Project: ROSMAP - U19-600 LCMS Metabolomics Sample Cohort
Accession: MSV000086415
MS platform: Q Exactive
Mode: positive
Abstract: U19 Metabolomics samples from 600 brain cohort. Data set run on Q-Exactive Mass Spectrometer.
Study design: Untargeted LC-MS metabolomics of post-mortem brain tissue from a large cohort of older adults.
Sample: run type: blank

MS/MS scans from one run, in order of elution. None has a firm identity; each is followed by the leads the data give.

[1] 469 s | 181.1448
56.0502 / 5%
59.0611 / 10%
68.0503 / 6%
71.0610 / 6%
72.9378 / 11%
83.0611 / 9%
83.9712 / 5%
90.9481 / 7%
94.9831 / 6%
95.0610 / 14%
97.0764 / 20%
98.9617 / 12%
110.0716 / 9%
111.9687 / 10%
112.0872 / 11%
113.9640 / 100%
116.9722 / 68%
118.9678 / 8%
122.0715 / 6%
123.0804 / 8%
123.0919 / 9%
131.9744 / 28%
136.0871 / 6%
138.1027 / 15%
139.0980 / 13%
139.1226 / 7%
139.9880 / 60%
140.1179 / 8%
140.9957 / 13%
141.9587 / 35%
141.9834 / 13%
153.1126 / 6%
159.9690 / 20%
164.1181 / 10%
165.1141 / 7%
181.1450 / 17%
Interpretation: Composition C9H17N4+; not identified further. Another ion of the same compound would help confirm this. Much of the strong signal is not assigned to this ion.

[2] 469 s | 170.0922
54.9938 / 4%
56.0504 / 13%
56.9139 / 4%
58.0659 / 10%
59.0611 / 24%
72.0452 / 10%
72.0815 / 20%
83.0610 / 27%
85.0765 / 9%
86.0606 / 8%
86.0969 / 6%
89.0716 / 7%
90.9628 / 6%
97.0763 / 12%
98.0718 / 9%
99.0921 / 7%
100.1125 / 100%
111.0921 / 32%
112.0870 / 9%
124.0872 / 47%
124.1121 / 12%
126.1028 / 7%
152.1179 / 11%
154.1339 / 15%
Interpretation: Ion C7H12N3O2+, likely [M+H]+ of C7H11N3O2; structure open.
Chance of each structure: 1-Methyl-L-histidine, Cn1cnc(CC(N)C(=O)O)c1 as [M+H]+, p=0.06; 3-methylhistidine, C[n+]1c[nH]cc1CC(N)C(=O)O as [M+H]+, p=0.06; 2-(1H-imidazol-5-ylmethylamino)propanoic acid, CC(NCc1cnc[nH]1)C(=O)O as [M+H]+, p=0.04; other, p=0.84
Assigned peaks: 56.0504 C3H6N+; 58.0659 C3H8N+; 59.0611 C2H7N2+; 72.0452 C3H6NO+ loss of C4H6N2O; 72.0815 C4H10N+ loss of C3H2N2O2; 83.0610 C4H7N2+ loss of C3H5NO2; 85.0765 C4H9N2+ loss of C3H3NO2; 86.0606 C4H8NO+ loss of C3H4N2O; 86.0969 C5H12N+ loss of C2N2O2; 89.0716 C3H9N2O+ loss of C4H3NO; 97.0763 C5H9N2+ loss of C2H3NO2; 98.0718 C4H8N3+ loss of C3H4O2; 99.0921 C5H11N2+ loss of C2HNO2; 111.0921 C6H11N2+ loss of CHNO2; 112.0870 C5H10N3+ loss of C2H2O2; 124.0872 C6H10N3+ loss of CH2O2; 126.1028 C6H12N3+ loss of CO2

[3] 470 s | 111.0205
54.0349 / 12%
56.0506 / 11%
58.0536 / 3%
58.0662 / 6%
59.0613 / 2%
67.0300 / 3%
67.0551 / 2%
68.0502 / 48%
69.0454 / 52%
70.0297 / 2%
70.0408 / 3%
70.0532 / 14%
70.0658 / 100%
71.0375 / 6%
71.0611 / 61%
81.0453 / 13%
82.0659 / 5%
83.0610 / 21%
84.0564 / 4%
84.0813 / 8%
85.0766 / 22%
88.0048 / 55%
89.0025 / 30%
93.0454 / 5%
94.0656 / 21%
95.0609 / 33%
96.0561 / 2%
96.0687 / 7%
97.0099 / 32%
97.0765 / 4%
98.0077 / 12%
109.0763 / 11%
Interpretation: No formula scored well. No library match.

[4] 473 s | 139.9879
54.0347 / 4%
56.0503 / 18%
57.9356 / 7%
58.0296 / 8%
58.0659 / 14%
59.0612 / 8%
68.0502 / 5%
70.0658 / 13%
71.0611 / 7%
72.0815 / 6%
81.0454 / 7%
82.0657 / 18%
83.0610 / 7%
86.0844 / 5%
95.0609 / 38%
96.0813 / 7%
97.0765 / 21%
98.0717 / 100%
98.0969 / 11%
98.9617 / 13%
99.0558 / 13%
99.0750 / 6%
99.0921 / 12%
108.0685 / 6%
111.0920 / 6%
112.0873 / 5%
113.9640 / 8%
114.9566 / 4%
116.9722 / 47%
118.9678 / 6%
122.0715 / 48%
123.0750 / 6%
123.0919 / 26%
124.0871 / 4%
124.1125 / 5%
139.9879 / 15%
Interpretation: Reads as inorganic or metal-containing ion. A better scan would help confirm this.

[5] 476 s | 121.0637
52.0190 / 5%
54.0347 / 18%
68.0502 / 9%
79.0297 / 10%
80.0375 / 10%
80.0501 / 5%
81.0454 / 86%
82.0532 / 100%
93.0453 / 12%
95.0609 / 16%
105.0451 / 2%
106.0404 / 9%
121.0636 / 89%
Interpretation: No formula scored well. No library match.

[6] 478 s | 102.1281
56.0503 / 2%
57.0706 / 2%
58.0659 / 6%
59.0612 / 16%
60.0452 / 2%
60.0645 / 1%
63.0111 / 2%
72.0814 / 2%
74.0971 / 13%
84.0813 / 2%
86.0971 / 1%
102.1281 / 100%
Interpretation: Composition C6H16N+; not identified further.

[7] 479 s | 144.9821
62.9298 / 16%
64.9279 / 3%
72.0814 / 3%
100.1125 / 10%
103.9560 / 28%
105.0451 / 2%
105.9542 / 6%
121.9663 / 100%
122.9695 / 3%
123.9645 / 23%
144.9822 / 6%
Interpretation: Reads as inorganic or metal-containing ion.

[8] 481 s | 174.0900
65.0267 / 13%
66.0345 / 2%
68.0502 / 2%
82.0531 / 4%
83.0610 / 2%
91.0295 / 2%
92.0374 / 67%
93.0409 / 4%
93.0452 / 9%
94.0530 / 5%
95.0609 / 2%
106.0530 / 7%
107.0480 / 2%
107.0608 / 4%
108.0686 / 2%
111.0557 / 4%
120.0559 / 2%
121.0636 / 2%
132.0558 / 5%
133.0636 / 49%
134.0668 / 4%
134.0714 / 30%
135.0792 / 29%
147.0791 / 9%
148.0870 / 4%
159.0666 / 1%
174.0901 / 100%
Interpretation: Losses from the precursor: HCN to 147.0791. No formula scored well. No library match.

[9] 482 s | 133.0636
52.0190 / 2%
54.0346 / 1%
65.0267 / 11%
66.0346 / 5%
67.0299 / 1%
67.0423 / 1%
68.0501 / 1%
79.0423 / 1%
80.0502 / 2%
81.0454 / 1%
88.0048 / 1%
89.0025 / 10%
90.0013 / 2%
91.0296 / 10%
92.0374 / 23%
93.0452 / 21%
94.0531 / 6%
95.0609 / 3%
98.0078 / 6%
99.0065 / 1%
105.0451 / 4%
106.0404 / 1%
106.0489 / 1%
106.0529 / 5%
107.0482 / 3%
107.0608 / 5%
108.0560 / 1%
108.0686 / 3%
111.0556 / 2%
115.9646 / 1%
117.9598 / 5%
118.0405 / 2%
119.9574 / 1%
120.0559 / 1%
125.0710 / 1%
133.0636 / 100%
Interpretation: Losses from the precursor: HCN to 106.0529. No formula scored well. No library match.

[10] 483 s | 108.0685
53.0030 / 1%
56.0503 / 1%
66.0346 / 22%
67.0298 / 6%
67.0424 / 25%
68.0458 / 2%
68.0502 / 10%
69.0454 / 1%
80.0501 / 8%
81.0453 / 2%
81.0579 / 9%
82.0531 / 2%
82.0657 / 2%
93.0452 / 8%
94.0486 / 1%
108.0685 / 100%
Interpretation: Losses from the precursor: HCN to 81.0579. No formula scored well. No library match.

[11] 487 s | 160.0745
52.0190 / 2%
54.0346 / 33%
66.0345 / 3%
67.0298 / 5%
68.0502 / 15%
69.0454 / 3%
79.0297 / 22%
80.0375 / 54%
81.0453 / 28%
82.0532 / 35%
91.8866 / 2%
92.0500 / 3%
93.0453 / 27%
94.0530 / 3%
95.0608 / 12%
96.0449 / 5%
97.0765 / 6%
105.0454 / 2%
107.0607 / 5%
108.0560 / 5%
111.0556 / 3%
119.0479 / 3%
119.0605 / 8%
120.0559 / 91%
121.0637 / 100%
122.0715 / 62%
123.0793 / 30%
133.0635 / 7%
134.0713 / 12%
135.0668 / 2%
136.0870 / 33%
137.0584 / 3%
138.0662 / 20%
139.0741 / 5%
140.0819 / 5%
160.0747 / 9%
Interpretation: No formula scored well. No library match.

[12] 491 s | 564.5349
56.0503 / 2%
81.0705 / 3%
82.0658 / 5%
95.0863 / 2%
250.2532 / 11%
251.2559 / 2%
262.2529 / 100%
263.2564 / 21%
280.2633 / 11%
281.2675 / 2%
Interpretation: A weak lead: Cer 36:2;O2, C36H69NO3, [M+H]+.
Assigned peaks: 82.0658 C5H8N+; 250.2532 C17H32N+; 262.2529 C18H32N+; 280.2633 C18H34NO+

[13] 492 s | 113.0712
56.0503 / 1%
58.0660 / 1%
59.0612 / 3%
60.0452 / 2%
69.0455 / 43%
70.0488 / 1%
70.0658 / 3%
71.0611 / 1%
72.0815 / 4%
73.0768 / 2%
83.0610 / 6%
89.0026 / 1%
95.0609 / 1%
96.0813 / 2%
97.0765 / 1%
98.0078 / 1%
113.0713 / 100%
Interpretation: Ion C5H9N2O+, likely [M+H]+ of C5H8N2O; structure open.
Chance of each structure for C5H8N2O [M+H]+: OCCn1ccnc1, p=0.28; other, p=0.72
Assigned peaks: 59.0612 C2H7N2+ loss of C3H2O; 60.0452 C2H6NO+ loss of C3H3N; 69.0455 C3H5N2+ loss of C2H4O; 70.0658 C4H8N+ loss of HNCO; 83.0610 C4H7N2+ loss of CH2O; 113.0713 C5H9N2O+ precursor

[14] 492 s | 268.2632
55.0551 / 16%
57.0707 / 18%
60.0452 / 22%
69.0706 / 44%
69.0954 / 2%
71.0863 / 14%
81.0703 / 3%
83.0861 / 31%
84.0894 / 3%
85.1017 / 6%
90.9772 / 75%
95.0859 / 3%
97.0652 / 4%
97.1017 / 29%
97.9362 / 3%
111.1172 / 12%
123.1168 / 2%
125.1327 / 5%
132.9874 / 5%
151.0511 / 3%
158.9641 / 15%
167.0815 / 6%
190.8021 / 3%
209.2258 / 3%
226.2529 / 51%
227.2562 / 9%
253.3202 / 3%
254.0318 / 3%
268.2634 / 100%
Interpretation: Best ion formula, uncertain: C17H34NO+.
Chance of each structure for C17H33NO [M+H]+: N-[(E)-pentadec-2-enyl]acetamide, CCCCCCCCCCCCC=CCNC(C)=O, p=0.28; other, p=0.72
Assigned peaks: 55.0551 C4H7+; 57.0707 C4H9+; 60.0452 C2H6NO+; 69.0706 C5H9+; 71.0863 C5H11+; 81.0703 C6H9+; 83.0861 C6H11+; 85.1017 C6H13+; 95.0859 C7H11+; 97.0652 C6H9O+; 97.1017 C7H13+; 111.1172 C8H15+; 125.1327 C9H17+; 226.2529 C15H32N+ loss of C2H2O; 268.2634 C17H34NO+ precursor

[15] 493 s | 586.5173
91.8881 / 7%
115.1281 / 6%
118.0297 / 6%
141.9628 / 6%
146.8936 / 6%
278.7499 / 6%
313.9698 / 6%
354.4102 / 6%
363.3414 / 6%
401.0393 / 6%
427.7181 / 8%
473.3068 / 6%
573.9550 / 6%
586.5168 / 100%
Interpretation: Composition C36H69NNaO3+; not identified further. Another ion of the same compound would help confirm this.

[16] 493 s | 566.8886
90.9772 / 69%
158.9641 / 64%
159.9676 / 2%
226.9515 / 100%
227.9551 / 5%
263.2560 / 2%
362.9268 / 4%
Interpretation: Reads as inorganic or metal-containing ion.
